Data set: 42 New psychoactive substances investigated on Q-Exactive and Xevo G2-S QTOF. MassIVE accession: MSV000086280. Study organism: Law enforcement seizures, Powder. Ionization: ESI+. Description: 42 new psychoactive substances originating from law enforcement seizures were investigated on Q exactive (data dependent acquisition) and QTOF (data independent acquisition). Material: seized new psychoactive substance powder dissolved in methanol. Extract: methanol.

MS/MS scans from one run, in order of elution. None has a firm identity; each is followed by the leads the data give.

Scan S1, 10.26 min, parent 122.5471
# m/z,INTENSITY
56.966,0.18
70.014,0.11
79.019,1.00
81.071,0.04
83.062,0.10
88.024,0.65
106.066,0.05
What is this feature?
No confident match or formula.

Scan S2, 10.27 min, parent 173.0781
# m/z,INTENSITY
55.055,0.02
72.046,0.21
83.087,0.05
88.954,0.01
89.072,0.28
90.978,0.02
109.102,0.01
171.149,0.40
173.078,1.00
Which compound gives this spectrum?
Unknown.

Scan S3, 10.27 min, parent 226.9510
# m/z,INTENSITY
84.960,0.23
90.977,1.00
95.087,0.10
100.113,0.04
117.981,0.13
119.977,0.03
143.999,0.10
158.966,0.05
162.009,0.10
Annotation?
Reads as inorganic or metal-containing ion.

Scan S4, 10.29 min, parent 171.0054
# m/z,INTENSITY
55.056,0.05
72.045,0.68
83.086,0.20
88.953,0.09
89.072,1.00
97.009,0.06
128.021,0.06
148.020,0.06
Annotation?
No annotation.

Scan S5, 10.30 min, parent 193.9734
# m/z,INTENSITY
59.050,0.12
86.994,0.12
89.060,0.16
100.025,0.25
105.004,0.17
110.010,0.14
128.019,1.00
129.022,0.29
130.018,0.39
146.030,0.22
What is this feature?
Unknown.

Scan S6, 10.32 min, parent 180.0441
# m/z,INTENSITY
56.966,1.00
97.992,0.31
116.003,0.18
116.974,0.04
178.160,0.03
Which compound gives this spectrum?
Probably not a sample metabolite as such: calcium adduct ion, CaC6H10N3O+.

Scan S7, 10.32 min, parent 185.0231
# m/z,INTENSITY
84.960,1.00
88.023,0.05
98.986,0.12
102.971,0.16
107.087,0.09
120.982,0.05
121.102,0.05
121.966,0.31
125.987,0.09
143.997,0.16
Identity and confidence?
Probably not a sample metabolite as such: calcium adduct ion, CaC6H8N3Na+.

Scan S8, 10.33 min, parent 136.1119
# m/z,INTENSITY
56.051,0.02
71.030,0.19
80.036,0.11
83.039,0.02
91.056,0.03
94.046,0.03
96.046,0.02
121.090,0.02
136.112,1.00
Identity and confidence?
The ion is C9H14N+.

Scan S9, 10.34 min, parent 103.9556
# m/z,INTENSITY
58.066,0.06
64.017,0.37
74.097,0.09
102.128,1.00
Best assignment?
No annotation.

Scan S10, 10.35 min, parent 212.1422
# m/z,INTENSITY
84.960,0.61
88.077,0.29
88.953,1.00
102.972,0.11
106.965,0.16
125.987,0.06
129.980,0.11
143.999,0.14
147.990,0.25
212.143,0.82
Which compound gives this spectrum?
Best ion formula, uncertain: C13H19NNa+. This ion alone may not settle the call. Much of the strong signal is not assigned to this ion.

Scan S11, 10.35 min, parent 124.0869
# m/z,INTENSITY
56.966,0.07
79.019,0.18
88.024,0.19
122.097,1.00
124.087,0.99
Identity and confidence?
Best ion formula, uncertain: C6H10N3+.

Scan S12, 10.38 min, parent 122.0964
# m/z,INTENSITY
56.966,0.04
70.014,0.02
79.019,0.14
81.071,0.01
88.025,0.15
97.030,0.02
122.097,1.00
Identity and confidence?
Best ion formula, uncertain: C8H12N+. This scan alone may not settle the call.

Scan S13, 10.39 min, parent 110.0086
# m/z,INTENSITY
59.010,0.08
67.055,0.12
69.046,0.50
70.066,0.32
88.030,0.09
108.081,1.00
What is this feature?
No annotation.

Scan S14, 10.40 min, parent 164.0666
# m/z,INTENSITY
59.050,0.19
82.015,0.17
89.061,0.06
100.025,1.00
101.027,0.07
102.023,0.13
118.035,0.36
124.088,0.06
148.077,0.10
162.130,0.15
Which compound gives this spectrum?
Probably not a sample metabolite as such: magnesium adduct ion, MgC6H10N3O+. This scan alone may not settle the call.

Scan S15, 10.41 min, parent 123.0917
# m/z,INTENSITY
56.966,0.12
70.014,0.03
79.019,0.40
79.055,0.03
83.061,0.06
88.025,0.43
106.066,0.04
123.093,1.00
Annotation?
Best ion formula, uncertain: C7H11N2+. This spectrum alone may not be enough to confirm it.
